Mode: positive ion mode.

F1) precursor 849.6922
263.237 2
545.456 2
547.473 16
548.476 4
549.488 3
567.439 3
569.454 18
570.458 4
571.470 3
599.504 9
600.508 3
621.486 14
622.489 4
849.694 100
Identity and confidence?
Tentative composition C53H94NaO6+. Retention time: 26.8 min.

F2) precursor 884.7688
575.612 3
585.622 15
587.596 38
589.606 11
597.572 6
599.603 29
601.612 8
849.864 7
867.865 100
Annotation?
Tentative composition C56H102NO6+. Some main peaks are unassigned, so the spectrum may be mixed. Retention time: 27.1 min.

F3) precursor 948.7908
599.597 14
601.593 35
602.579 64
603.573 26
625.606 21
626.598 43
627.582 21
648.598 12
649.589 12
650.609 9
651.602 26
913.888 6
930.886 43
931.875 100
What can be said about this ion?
Tentative composition C61H104NO6+. What was isolated is the M+2 isotope of that ion. (p = 0.80). Retention time: 27.1 min.

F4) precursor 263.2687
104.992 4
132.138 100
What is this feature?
Tentative composition C14H35N2O2+. (p = 0.74). Retention time: 25.5 min.

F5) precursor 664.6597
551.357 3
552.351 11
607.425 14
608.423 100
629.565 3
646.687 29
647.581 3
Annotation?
The ion is C43H86NO3+. This scan alone may not settle the call. Some main peaks are unassigned, so the spectrum may be mixed. Retention time: 25.6 min.

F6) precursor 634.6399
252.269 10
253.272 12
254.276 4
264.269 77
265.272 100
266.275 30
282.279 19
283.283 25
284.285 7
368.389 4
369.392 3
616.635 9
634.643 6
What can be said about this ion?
Likely inorganic or metal-containing ion. This scan alone may not settle the call. (p = 0.78). Retention time: 25.4 min.

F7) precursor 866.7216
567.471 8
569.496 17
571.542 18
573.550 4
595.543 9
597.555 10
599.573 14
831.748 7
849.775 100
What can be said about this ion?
Tentative composition C55H96NO6+. Some main peaks are unassigned, so the spectrum may be mixed. Retention time: 26.0 min.

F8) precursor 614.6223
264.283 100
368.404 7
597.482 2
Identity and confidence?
Tentative composition C42H80NO+. This scan alone may not settle the call. Retention time: 25.4 min.

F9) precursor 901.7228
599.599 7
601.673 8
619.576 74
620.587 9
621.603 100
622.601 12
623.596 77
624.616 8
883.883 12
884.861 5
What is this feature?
The ion is C57H98NaO6+. This scan alone may not settle the call. (p = 0.96). Retention time: 27.0 min.

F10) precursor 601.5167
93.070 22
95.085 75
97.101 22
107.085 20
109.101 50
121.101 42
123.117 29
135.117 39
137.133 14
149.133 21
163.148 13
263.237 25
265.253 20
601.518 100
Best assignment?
Likely formula C39H70O5 ([M+H-H2O]+, ion C39H69O4+). (p = 0.84). Retention time: 27.0 min.

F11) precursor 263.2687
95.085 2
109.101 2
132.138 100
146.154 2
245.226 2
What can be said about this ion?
Tentative composition C14H35N2O2+. (p = 0.74). Retention time: 26.1 min.

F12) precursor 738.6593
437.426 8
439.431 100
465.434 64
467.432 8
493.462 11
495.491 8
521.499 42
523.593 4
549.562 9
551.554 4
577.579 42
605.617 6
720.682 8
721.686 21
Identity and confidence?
The ion is C45H88NO6+. This scan alone may not settle the call. Retention time: 26.1 min.

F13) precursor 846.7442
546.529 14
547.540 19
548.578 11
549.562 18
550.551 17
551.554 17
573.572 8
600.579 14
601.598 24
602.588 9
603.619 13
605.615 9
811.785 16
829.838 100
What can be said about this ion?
Tentative composition C53H98NO6+. What was isolated is the M+2 isotope of that ion. Retention time: 26.9 min.

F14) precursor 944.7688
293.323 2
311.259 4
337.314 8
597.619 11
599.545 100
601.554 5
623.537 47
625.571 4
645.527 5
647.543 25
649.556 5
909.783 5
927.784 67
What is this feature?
Tentative composition C61H102NO6+. Retention time: 26.5 min.

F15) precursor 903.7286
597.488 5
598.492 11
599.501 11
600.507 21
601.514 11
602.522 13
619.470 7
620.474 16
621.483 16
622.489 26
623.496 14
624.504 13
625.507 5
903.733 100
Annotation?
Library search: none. No formula scored well. Retention time: 27.0 min.

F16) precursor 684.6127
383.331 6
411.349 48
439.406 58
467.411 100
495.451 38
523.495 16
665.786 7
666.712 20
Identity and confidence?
Tentative composition C41H82NO6+. Retention time: 25.3 min.

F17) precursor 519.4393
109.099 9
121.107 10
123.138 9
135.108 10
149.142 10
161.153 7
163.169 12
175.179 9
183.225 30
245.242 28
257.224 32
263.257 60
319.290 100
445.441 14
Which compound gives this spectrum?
The ion is C33H59O4+. This scan alone may not settle the call. Retention time: 26.8 min.

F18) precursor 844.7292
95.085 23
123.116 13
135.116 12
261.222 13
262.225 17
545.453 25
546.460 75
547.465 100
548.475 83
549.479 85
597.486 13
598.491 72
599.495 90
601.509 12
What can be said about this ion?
The ion is C53H96NO6+. What was isolated is the M+2 isotope of that ion. Retention time: 26.4 min.

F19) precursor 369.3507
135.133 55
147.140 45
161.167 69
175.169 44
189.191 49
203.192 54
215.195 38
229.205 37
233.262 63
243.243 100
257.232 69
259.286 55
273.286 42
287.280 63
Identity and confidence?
Tentative composition C27H45+. This scan alone may not settle the call. Some main peaks are unassigned, so the spectrum may be mixed. Retention time: 25.8 min.

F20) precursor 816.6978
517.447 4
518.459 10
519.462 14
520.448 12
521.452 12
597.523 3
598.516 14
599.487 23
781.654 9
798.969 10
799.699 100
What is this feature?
Tentative composition C51H92NO6+. What was isolated is the M+2 isotope of that ion. Retention time: 25.8 min.

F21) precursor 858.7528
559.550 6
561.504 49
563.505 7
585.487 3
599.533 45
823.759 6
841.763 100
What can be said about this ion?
Tentative composition C54H100NO6+. Some main peaks are unassigned, so the spectrum may be mixed. Retention time: 27.1 min.

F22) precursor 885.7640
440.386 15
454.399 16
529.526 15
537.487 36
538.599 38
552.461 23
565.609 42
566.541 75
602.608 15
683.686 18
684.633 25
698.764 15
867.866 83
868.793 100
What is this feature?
Tentative composition C55H101N2O6+. This ion alone may not settle the call. Retention time: 26.8 min.

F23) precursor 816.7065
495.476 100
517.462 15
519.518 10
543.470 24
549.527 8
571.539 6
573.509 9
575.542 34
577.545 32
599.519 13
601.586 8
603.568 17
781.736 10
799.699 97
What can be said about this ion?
Tentative composition C51H94NO6+. (p = 0.83). Retention time: 26.6 min.

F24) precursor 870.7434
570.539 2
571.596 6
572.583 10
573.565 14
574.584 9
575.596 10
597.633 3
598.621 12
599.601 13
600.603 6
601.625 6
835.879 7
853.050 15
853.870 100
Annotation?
The ion is C55H98NO6+. What was isolated is the M+2 isotope of that ion. Retention time: 26.4 min.

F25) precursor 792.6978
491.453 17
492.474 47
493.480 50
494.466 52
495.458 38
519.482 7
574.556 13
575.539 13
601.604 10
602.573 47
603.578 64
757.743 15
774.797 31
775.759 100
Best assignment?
Tentative composition C49H92NO6+. What was isolated is the M+2 isotope of that ion. Retention time: 26.2 min.

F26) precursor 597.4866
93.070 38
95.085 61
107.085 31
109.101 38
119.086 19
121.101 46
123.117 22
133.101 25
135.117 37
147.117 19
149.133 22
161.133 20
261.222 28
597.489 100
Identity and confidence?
Tentative composition C39H65O4+. Retention time: 26.5 min.

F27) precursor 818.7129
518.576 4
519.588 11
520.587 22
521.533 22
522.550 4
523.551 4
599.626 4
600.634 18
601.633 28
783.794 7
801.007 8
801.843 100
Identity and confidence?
Tentative composition C51H94NO6+. What was isolated is the M+2 isotope of that ion. Retention time: 26.2 min.

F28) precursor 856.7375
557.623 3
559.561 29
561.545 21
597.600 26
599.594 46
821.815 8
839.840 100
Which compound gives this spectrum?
Tentative composition C54H98NO6+. Retention time: 26.7 min.

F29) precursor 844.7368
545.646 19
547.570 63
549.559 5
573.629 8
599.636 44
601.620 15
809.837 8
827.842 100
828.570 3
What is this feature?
Tentative composition C53H98NO6+. Retention time: 26.7 min.

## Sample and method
Species: Homo sapiens
Mass spectrometer: LTQ Velos ETD
Sample metadata: clinical group: reference population, no known metabolic disease; material: blood plasma; method: LC-MS/MS lipidomics positive mode
Title: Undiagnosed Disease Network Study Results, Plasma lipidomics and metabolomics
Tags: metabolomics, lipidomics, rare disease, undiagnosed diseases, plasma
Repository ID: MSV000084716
